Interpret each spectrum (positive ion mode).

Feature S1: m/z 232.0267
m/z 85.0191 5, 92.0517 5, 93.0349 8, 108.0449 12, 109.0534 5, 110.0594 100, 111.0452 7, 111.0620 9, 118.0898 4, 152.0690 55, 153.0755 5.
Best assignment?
Ion formula probably C8H10NO5S+. This spectrum alone may not be enough to confirm it. Confidence 0.80. RT = 35 s.
Annotated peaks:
m/z 152.0690 C8H10NO2+ (SO3 lost)
m/z 110.0594 C6H8NO+
Chance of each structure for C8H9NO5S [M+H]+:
Paracetamol sulfate, CC(=O)Nc1ccc(OS(=O)(=O)O)cc1: 0.55
other: 0.45

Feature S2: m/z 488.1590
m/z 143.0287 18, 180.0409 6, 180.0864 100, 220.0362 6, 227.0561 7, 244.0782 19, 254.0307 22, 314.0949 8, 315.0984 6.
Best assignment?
Unknown. RT = 81 s

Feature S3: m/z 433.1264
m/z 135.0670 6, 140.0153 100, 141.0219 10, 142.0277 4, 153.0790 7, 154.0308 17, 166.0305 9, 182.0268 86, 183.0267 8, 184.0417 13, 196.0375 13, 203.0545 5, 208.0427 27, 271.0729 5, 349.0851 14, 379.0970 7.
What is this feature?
Ion C17H25N2O9S+, likely [M+H]+ of C17H24N2O9S; structure open. Confidence 0.83. RT = 35 s.
Annotated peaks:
m/z 349.0851 C16H17N2O5S+ (CH8O4 lost)
m/z 271.0729 C11H15N2O4S+
m/z 208.0427 C10H10NO2S+
m/z 203.0545 C8H11O6+
m/z 184.0417 C8H10NO2S+
m/z 182.0268 C8H8NO2S+
m/z 166.0305 C8H8NOS+
m/z 154.0308 C7H8NOS+
m/z 141.0219 C3H9O4S+
m/z 140.0153 C6H6NOS+
Chance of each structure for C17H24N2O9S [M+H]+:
CC(=O)Nc1ccc(O)c(SCC(NCC(=O)C(O)C(O)C(O)CO)C(=O)O)c1 (in silico): 0.11
other: 0.89

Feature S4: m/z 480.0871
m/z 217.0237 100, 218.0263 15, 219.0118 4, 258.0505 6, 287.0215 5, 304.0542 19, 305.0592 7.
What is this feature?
Losses from the precursor: C6H8O6 to 304.0542. Formula candidates: C19H18N3O12+ (91% of fragment height). RT = 64 s

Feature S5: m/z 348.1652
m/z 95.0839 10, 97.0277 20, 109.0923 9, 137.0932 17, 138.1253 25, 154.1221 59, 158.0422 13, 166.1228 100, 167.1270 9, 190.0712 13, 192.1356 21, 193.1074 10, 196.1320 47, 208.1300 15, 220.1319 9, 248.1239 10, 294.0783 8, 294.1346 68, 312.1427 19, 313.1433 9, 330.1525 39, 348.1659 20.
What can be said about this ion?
Losses from the precursor: H2O to 330.1525, 2 H2O to 312.1427. By mass alone: 154.1221 C9H16NO+. RT = 75 s

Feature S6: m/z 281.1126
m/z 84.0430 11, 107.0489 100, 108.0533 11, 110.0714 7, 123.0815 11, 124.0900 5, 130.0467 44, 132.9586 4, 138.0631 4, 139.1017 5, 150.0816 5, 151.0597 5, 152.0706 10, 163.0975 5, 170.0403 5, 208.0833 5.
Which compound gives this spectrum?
Ion C13H17N2O5+, likely [M+H]+ of C13H16N2O5; structure open. Likely class: Carboxylic acids and derivatives. Confidence 0.85. RT = 36 s.
Annotated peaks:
m/z 152.0706 C8H10NO2+
m/z 151.0597 C5H11O5+
m/z 107.0489 C7H7O+
m/z 84.0430 C4H6NO+
Chance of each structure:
(2,5-dioxopyrrolidin-1-yl) 3-(4-hydroxyphenyl)propanoate, O=C(CCc1ccc(O)cc1)ON1C(=O)CCC1=O as [M+NH4]+: 0.07
NC(=O)CCC(NC(=O)Cc1ccc(O)cc1)C(=O)O as [M+H]+ (in silico): 0.05
3-hydroxyphenylacetoylglutamine, NC(=O)CCC(NC(=O)Cc1cccc(O)c1)C(=O)O as [M+H]+: 0.04
other: 0.84

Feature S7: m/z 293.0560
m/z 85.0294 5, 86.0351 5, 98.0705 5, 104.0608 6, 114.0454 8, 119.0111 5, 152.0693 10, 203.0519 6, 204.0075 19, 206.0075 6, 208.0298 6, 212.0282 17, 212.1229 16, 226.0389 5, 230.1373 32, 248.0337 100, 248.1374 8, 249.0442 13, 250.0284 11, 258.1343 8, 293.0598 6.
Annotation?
Likely 3-(Cystein-S-yl)paracetamol, CC(=O)Nc1ccc(O)c(SCC(N)C(=O)O)c1 (C11H14N2O4S, [M+Na]+). This scan alone may not settle the call. Confidence 0.70. RT = 31 s.
Annotated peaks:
m/z 248.0337 C10H11NNaO3S+ (CH3NO lost)
m/z 204.0075 C8H7NNaO2S+ (C3H7NO2 lost)
m/z 152.0693 C8H10NO2+
Chance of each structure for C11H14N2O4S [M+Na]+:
3-(Cystein-S-yl)paracetamol, CC(=O)Nc1ccc(O)c(SCC(N)C(=O)O)c1: 0.70
other: 0.30

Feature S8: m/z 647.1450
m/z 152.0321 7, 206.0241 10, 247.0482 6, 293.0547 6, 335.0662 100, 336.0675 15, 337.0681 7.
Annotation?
Likely Acetaminophen mercapturate, CC(=O)Nc1ccc(O)c(SCC(NC(C)=O)C(=O)O)c1 (C13H16N2O5S, [2M+Na]+). Likely class: Carboxylic acids and derivatives. Another ion of the same compound would help confirm this. Confidence 0.73. RT = 91 s

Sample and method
Organism: Homo sapiens
Acquired on: maXis
Study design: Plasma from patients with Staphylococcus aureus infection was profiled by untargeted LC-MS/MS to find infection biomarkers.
Material: plasma
Project: S aureus infection biomarkers
